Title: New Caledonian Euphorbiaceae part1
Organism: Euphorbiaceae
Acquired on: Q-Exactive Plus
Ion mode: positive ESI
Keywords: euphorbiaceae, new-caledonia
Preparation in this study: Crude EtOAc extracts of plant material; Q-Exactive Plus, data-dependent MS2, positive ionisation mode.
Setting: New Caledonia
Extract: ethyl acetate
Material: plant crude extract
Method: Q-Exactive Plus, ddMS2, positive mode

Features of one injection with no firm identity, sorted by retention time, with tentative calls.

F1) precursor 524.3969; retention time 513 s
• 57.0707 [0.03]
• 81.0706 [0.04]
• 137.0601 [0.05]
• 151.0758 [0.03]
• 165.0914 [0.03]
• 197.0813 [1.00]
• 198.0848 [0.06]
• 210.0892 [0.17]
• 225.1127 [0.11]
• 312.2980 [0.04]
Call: No formula scored well. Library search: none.

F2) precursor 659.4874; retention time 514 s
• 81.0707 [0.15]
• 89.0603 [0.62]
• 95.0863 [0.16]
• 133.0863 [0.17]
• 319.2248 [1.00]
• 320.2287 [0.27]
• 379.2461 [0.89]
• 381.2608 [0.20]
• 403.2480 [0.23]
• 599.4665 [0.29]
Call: By mass alone: 133.0863 C6H13O3+, 95.0863 C7H11+, 89.0603 C4H9O2+, 81.0707 C6H9+. Possible markers: 133.0863 (polyethylene glycol unit), 89.0603 (polyethylene glycol unit). No formula scored well. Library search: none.

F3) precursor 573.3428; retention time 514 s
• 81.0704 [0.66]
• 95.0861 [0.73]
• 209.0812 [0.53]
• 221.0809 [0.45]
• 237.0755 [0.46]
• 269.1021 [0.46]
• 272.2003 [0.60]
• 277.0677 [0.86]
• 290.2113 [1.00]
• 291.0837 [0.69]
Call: By mass alone: 95.0861 C7H11+, 81.0704 C6H9+. No formula scored well. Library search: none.
